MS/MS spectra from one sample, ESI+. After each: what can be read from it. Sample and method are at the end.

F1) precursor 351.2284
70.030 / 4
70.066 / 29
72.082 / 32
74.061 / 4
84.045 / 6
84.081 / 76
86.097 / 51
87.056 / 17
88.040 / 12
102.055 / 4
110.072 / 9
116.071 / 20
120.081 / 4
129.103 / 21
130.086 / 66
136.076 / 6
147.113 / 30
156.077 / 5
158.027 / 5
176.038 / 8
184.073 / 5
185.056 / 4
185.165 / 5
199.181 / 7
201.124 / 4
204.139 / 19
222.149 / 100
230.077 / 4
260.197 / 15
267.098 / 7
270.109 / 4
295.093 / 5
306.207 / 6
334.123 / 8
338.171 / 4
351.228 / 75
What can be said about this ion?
Likely formula C19H30N2O4 ([M+H]+, ion C19H31N2O4+). Confidence 0.74. It comes off at 476 s.
Peaks: 70.066 = C4H8N+ | 72.082 = C4H10N+ | 84.045 = C4H6NO+ | 84.081 = C5H10N+ | 86.097 = C5H12N+ | 87.056 = C3H7N2O+ | 88.040 = C3H6NO2+ | 116.071 = C5H10NO2+ | 120.081 = C8H10N+ | 129.103 = C6H13N2O+ | 130.086 = C6H12NO2+ | 136.076 = C8H10NO+ | 147.113 = C6H15N2O2+ | 185.165 = C10H21N2O+ loss of C9H10O3 | 199.181 = C11H23N2O+ loss of C8H8O3 | 201.124 = C9H17N2O3+ loss of C10H14O | 204.139 = C13H18NO+ loss of C6H13NO3 | 222.149 = C13H20NO2+ loss of C6H11NO2 | 306.207 = C18H28NO3+ loss of CH3NO | 351.228 = C19H31N2O4+ precursor

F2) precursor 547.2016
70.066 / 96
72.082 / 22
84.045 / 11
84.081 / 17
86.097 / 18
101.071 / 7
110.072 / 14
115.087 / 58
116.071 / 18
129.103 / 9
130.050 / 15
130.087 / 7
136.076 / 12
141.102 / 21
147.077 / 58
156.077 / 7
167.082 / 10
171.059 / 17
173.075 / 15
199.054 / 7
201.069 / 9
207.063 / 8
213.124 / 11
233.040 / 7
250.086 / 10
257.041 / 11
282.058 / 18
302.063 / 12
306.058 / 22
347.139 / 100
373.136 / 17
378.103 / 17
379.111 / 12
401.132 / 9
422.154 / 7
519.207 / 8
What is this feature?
By mass alone: 156.077 C6H10N3O2+, 147.077 C5H11N2O3+, 130.050 C5H8NO3+, 116.071 C5H10NO2+, 115.087 C5H11N2O+, 101.071 C4H9N2O+, 86.097 C5H12N+, 84.081 C5H10N+, 84.045 C4H6NO+, 72.082 C4H10N+, 70.066 C4H8N+. Possible markers: 86.097 (leucine or isoleucine immonium), 84.081 (lysine or pipecolate immonium), 70.066 (proline immonium). It comes off at 476 s.

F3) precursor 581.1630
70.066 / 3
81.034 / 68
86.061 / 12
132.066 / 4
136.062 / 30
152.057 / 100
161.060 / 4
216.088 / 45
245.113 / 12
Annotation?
[M+H]+ of C20H25N10O9P; a weak lead is Nc1nc2c(ncn2C2CC(O)C(COP(=O)(O)OCC3OC(n4cnc5c(N)ncnc54)CC3O)O2)c(=O)[nH]1 or something close to it. Likely class: Purine nucleotides. Confidence 0.51. It comes off at 477 s.
Peaks: 81.034 = C5H5O+ | 86.061 = C4H8NO+ | 136.062 = C5H6N5+
Chance of each structure for C20H25N10O9P [M+H]+: Nc1nc2c(ncn2C2CC(O)C(COP(=O)(O)OC3CC(n4cnc5c(N)ncnc54)OC3CO)O2)c(=O)[nH]1, p=0.25 | Nc1nc2c(ncn2C2CC(O)C(COP(=O)(O)OCC3OC(n4cnc5c(N)ncnc54)CC3O)O2)c(=O)[nH]1, p=0.20 | Nc1nc2c(ncn2C2CC(OP(=O)(O)OCC3OC(n4cnc5c(N)ncnc54)CC3O)C(CO)O2)c(=O)[nH]1, p=0.06 | Nc1nc2c(ncn2C2OC(CO)CC2OP(=O)(O)OCC2OC(n3cnc4c(N)ncnc43)CC2O)c(=O)[nH]1, p=0.04 | something else, p=0.45

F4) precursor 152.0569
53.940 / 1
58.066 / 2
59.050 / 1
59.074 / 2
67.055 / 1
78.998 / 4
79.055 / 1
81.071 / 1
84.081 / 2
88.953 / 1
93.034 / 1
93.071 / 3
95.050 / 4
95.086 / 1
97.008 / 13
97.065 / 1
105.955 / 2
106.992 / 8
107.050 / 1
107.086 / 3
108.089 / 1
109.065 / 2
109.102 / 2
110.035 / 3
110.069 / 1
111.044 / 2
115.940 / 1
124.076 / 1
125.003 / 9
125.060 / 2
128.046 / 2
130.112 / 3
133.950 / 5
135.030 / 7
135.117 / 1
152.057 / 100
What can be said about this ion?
Ion formula C5H6N5O+; adduct and structure open. It comes off at 478 s.

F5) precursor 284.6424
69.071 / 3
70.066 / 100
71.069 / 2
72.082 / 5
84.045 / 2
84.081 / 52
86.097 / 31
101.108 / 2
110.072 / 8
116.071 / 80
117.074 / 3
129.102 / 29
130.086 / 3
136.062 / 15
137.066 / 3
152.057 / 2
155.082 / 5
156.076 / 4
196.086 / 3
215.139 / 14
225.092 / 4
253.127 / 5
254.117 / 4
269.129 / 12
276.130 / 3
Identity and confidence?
By mass alone: 84.081 C5H10N+, 72.082 C4H10N+, 70.066 C4H8N+. Possible markers: 84.081 (lysine or pipecolate immonium), 70.066 (proline immonium). It comes off at 478 s.

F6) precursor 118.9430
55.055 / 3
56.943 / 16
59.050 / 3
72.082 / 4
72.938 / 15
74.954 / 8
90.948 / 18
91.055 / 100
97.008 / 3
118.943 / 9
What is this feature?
Probably not a sample metabolite as such: iron adduct ion, FeCH3O3+. Confidence 0.97. It comes off at 478 s.

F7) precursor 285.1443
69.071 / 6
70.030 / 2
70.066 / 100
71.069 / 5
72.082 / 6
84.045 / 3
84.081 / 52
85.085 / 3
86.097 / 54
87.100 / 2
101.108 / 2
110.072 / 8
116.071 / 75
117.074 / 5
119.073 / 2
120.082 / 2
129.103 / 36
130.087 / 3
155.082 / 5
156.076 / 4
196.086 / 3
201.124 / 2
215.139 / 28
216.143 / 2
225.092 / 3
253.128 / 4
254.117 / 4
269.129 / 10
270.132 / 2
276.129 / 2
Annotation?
Formula candidates: C13H21N2O5+ (score 0.51, explains 74%). Top candidate: [M+H]+ of C13H20N2O5. Assuming C13H21N2O5+: peaks explained: 215.139 C10H19N2O3+, 155.082 C7H11N2O2+, 129.103 C6H13N2O+, 116.071 C5H10NO2+, 86.097 C5H12N+, 84.081 C5H10N+, 72.082 C4H10N+, 70.066 C4H8N+, 69.071 C5H9+. It comes off at 478 s.

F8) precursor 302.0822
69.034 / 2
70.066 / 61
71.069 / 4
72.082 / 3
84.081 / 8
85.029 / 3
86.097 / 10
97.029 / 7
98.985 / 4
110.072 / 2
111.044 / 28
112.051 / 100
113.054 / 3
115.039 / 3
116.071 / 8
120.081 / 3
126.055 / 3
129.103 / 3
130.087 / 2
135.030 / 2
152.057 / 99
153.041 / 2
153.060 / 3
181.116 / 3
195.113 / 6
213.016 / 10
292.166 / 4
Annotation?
By mass alone: 116.071 C5H10NO2+, 112.051 C4H6N3O+, 97.029 C5H5O2+, 86.097 C5H12N+, 84.081 C5H10N+, 70.066 C4H8N+. Possible markers: 70.066 (proline immonium). It comes off at 478 s.

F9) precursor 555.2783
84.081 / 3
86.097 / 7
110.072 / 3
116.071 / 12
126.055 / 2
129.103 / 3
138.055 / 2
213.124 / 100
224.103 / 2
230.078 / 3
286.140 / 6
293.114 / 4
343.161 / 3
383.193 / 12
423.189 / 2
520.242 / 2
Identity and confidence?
Likely formula C24H38N6O9 ([M+H]+, ion C24H39N6O9+). Confidence 0.85. It comes off at 479 s.
Peaks: 86.097 = C5H12N+ | 116.071 = C5H10NO2+ | 213.124 = C10H17N2O3+ | 286.140 = C12H20N3O5+ | 383.193 = C17H27N4O6+ loss of C7H12N2O3

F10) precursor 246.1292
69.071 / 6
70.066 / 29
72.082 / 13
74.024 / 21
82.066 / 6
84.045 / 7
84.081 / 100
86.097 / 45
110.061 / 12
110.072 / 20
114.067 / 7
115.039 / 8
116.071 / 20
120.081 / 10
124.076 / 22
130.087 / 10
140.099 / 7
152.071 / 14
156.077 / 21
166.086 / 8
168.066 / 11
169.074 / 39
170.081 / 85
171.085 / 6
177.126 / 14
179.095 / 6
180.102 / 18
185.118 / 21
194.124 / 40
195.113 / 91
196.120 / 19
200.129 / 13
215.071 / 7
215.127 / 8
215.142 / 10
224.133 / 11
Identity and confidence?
By mass alone: 156.077 C6H10N3O2+, 116.071 C5H10NO2+, 114.067 C4H8N3O+, 110.061 C6H8NO+, 86.097 C5H12N+, 84.081 C5H10N+, 84.045 C4H6NO+, 82.066 C5H8N+, 74.024 C2H4NO2+, 72.082 C4H10N+, 70.066 C4H8N+, 69.071 C5H9+. Possible markers: 86.097 (leucine or isoleucine immonium), 84.081 (lysine or pipecolate immonium), 70.066 (proline immonium). It comes off at 480 s.

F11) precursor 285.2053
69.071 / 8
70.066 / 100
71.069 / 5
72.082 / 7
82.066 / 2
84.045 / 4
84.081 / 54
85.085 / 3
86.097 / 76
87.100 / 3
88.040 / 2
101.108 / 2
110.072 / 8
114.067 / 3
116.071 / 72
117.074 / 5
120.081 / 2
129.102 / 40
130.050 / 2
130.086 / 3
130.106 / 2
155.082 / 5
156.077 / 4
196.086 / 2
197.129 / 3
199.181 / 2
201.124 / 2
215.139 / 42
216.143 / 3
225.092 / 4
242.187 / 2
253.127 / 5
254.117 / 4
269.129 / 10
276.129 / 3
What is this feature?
Best ion formula, uncertain: C12H25N6O2+. The call may need more than this one scan. Confidence 0.69. It comes off at 480 s.
Peaks: 69.071 = C5H9+ | 70.066 = C4H8N+ | 72.082 = C4H10N+ | 84.045 = C4H6NO+ | 84.081 = C5H10N+ | 86.097 = C5H12N+ loss of C7H13N5O2 | 110.072 = C5H8N3+ loss of C7H17N3O2 | 116.071 = C5H10NO2+ loss of C7H15N5 | 129.102 = C6H13N2O+ loss of C6H12N4O | 155.082 = C7H11N2O2+ loss of C5H14N4
Chance of each structure for C12H24N6O2 [M+H]+: N=C(N)NCCCCNC(=O)C1CCCN1C(=O)CN (in silico), p=0.14 | something else, p=0.86

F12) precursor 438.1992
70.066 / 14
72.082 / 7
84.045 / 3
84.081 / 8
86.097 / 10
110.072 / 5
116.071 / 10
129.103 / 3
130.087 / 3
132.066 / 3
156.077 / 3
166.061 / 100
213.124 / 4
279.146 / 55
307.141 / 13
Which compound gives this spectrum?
By mass alone: 116.071 C5H10NO2+, 86.097 C5H12N+, 84.081 C5H10N+, 72.082 C4H10N+, 70.066 C4H8N+. It comes off at 480 s.

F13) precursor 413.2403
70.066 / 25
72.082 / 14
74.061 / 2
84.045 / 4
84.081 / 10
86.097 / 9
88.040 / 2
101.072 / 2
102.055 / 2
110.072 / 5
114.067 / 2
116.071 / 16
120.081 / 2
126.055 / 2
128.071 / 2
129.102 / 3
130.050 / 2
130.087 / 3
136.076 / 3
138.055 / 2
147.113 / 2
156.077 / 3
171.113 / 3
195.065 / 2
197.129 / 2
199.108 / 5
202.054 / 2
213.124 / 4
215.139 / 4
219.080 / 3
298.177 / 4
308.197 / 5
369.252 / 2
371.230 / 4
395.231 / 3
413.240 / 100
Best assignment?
Neutral losses: H2O to 395.231, C2H2O to 371.230. By mass alone: 156.077 C6H10N3O2+, 147.113 C6H15N2O2+, 130.050 C5H8NO3+, 120.081 C8H10N+, 116.071 C5H10NO2+, 114.067 C4H8N3O+, 102.055 C4H8NO2+, 101.072 C4H9N2O+, 88.040 C3H6NO2+, 86.097 C5H12N+, 84.081 C5H10N+, 84.045 C4H6NO+, 74.061 C3H8NO+, 72.082 C4H10N+, 70.066 C4H8N+. Possible markers: 86.097 (leucine or isoleucine immonium), 84.081 (lysine or pipecolate immonium), 84.045 (glutamate or glutamine fragment). Formula candidates: C19H33N4O6+ (score 0.37, explains 100%). It comes off at 480 s.

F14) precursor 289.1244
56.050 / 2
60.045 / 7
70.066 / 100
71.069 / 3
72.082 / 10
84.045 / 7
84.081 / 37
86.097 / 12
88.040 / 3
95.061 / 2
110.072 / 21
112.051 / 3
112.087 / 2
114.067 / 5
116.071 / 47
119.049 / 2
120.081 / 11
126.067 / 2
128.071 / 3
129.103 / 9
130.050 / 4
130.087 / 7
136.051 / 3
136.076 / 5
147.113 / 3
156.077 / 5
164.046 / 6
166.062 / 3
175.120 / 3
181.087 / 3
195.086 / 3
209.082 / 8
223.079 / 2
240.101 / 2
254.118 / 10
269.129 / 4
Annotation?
By mass alone: 86.097 C5H12N+, 84.081 C5H10N+, 84.045 C4H6NO+, 72.082 C4H10N+, 70.066 C4H8N+, 60.045 C2H6NO+. Possible markers: 84.081 (lysine or pipecolate immonium), 70.066 (proline immonium). It comes off at 480 s.

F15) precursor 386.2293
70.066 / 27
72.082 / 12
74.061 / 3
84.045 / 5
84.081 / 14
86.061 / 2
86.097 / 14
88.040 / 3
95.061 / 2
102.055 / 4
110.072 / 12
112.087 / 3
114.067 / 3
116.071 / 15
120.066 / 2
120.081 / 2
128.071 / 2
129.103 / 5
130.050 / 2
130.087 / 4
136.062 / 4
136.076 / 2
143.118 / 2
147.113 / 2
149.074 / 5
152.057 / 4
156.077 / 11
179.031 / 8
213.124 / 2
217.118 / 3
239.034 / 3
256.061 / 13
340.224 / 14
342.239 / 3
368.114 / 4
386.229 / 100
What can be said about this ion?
Neutral losses: CO2 to 342.239, CH2O2 to 340.224. Formula candidates: C18H32N3O6+ (score 0.81, explains 79%). Top candidate: [M+H]+ of C18H31N3O6. Assuming C18H32N3O6+: assigned ions: 342.239 C17H32N3O4+, 340.224 C17H30N3O4+, 217.118 C9H17N2O4+, 213.124 C10H17N2O3+, 179.031 C4H7N2O6+, 156.077 C6H10N3O2+, 147.113 C6H15N2O2+, 143.118 C7H15N2O+, 136.076 C8H10NO+, 130.087 C6H12NO2+, 130.050 C5H8NO3+, 129.103 C6H13N2O+, 128.071 C6H10NO2+, 120.081 C8H10N+, 120.066 C4H10NO3+, 116.071 C5H10NO2+, 114.067 C4H8N3O+, 112.087 C5H10N3+, 110.072 C5H8N3+, 102.055 C4H8NO2+, 95.061 C5H7N2+, 88.040 C3H6NO2+, 86.097 C5H12N+, 86.061 C4H8NO+, 84.081 C5H10N+, 84.045 C4H6NO+, 74.061 C3H8NO+, 72.082 C4H10N+, 70.066 C4H8N+. It comes off at 481 s.

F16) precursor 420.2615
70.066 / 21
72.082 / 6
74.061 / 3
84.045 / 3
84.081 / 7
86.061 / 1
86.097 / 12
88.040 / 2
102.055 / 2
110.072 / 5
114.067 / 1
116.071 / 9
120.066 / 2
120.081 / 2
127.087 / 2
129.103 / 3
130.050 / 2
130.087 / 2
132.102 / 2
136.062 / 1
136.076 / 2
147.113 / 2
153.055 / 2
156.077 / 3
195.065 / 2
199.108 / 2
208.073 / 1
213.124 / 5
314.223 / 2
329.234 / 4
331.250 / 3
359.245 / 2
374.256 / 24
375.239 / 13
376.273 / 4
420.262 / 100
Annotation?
Neutral losses: CO2 to 376.273, CH2O2 to 374.256. By mass alone: 156.077 C6H10N3O2+, 147.113 C6H15N2O2+, 130.050 C5H8NO3+, 120.081 C8H10N+, 120.066 C4H10NO3+, 116.071 C5H10NO2+, 114.067 C4H8N3O+, 102.055 C4H8NO2+, 88.040 C3H6NO2+, 86.097 C5H12N+, 86.061 C4H8NO+, 84.081 C5H10N+, 84.045 C4H6NO+, 74.061 C3H8NO+, 72.082 C4H10N+, 70.066 C4H8N+. Possible markers: 86.097 (leucine or isoleucine immonium), 84.081 (lysine or pipecolate immonium), 70.066 (proline immonium). Formula candidates: C21H34N5O4+ (score 0.35, explains 100%). It comes off at 482 s.

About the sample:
Source given for the study: C57BL/6
MS platform: Q-Exactive
Study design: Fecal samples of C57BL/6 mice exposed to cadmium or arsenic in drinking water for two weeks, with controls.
Method: nanoLC Q-Exactive positive DDA
Data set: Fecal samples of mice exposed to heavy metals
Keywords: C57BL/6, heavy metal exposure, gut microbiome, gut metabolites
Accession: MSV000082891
